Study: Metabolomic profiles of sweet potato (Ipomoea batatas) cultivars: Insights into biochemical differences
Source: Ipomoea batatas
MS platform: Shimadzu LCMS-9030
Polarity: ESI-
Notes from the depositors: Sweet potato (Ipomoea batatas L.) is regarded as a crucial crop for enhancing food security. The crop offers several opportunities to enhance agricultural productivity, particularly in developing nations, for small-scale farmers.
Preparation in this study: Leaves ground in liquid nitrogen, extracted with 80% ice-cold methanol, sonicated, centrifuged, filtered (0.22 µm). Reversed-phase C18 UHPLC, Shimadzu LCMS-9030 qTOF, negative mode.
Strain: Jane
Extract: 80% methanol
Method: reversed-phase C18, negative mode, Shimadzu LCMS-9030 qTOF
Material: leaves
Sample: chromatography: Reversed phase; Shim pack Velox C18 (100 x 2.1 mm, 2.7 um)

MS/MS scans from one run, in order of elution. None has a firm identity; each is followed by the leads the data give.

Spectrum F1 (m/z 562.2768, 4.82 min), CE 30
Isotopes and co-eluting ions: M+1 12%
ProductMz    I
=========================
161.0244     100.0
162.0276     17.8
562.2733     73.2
Likely formula C30H42O10 ([M-H]-, ion C30H41O10-). The selected precursor is its M+1 isotope peak. Estimated probability 0.82.

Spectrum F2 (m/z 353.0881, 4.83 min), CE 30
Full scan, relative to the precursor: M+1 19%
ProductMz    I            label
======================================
133.0295     27.4         C8H5O2-
191.0562     100.0        C7H11O6-
Likely Chlorogenic Acid, O=C(C=Cc1ccc(O)c(O)c1)OC1CC(O)(C(=O)O)CC(O)C1O or a close isomer (C16H18O9, [M-H]-). Estimated probability 0.81.
Possible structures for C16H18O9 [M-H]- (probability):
- Chlorogenic Acid, O=C(C=Cc1ccc(O)c(O)c1)OC1CC(O)(C(=O)O)CC(O)C1O (0.11)
- 1-Caffeoylquinic acid, O=C(C=Cc1ccc(O)c(O)c1)OC1(C(=O)O)CC(O)C(O)C(O)C1 (0.03)
- not listed (0.86)

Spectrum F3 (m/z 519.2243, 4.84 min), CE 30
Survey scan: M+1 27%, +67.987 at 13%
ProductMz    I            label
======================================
135.0448     9.9          C8H7O2-
161.0239     100.0        C9H5O3-
179.0349     18.2         C9H7O4-
519.2234     18.3         C27H35O10- (precursor)
Ion formula probably C27H35O10-. Estimated probability 0.73.

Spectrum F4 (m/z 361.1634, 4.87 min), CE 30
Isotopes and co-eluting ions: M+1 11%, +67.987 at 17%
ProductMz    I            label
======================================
192.1131     10.3
220.1493     41.9
221.1228     10.5
221.1553     100.0        C14H21O2-
236.1049     50.6         C13H16O4-•
Tentatively CC(C)(C)C1=CC(O)(CCC(=O)O)C=C(C(C)(C)C)C1=O (C17H26O4, [M-H+HCOONa]-). This ion alone may not settle the call. Estimated probability 0.61.

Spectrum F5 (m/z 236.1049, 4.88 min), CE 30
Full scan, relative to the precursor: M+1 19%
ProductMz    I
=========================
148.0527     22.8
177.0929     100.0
Ion formula probably C11H14N3O3-. A better scan would help confirm this.

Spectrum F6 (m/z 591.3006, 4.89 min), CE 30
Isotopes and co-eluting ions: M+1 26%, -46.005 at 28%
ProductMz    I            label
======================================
197.1192     33.7         C11H17O3-
211.1341     21.2         C12H19O3-
263.2043     22.9
291.1950     35.7         C18H27O3-
309.2077     100.0        C18H29O4-
Ion formula probably C28H47O13-. Estimated probability 0.83.

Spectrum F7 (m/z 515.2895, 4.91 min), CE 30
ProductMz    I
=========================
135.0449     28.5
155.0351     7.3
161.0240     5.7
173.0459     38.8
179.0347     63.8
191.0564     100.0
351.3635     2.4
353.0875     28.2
Fragments with one fitting formula: 155.0351 C7H7O4-. Ranked ion formulas (unconfirmed): C26H43O10- (score 0.28, explains 83%). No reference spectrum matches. The spectrum may be mixed.

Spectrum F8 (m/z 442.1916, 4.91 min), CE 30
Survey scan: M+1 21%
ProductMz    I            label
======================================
164.0707     23.4         C9H10NO2-
362.2320     100.0        C21H32NO4- (loss of SO3)
Likely formula C21H33NO7S ([M-H]-, ion C21H32NO7S-). Class: Carboxylic acids and derivatives. Estimated probability 0.84.
Possible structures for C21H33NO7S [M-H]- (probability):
- O=C(CCCCCCCCCCCOS(=O)(=O)O)NC(Cc1ccccc1)C(=O)O (in silico) (0.21)
- not listed (0.79)

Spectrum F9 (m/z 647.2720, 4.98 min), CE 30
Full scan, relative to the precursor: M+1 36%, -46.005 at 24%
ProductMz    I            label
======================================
161.0245     79.9         C9H5O3-
603.2836     100.0        C32H43O11- (loss of CO2)
The ion is C33H43O13-. Estimated probability 0.98.

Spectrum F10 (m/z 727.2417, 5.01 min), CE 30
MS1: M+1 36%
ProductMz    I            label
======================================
175.0394     10.8         C10H7O3-
193.0504     100.0        C10H9O4-
Likely formula C40H40O13 ([M-H]-, ion C40H39O13-). A better scan would help confirm this. Estimated probability 0.72.

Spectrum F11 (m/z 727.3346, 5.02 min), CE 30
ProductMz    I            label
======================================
134.0375     40.8         C8H6O2-•
175.0414     71.3
193.0506     100.0        C10H9O4-
Likely formula C39H52O13 ([M-H]-, ion C39H51O13-). Class: Steroids and steroid derivatives. Estimated probability 0.71. The spectrum may be mixed.

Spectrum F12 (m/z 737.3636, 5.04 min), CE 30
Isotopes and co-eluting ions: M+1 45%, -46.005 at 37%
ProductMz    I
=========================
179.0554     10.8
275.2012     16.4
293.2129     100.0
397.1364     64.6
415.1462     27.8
Ranked ion formulas (unconfirmed): C34H57O17- (score 0.58, explains 100%). If C34H57O17-: main product ions: 415.1462 C15H27O13-, 397.1364 C15H25O12-, 293.2129 C18H29O3-, 275.2012 C18H27O2-, 179.0554 C6H11O6-. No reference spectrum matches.

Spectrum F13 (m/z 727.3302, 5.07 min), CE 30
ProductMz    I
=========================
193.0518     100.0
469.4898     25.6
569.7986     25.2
Ion formula probably C39H51O13-. A better scan would help confirm this. The spectrum may be mixed.

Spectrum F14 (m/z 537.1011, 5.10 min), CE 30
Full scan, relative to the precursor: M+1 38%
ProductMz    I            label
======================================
201.0170     28.1         C9H6NaO4-
375.0699     100.0
537.0962     9.1          C25H22NaO12- (precursor)
Likely 3,4-di-O-caffeoylquinic acid, O=C(C=Cc1ccc(O)c(O)c1)OC1CC(O)(C(=O)O)CC(O)C1OC(=O)C=Cc1ccc(O)c(O)c1 (C25H24O12, [M+Na-2H]-). Class: Organooxygen compounds. This ion alone may not settle the call. Estimated probability 0.74.

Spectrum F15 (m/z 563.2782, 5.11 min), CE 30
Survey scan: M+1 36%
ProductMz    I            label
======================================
164.0712     100.0        C9H10NO2-
206.0823     79.5         C11H12NO3-
354.2052     54.2         C22H28NO3-
563.2704     37.0         C32H39N2O7- (precursor)
Ion formula probably C32H39N2O7-. A better scan would help confirm this. Estimated probability 0.72.
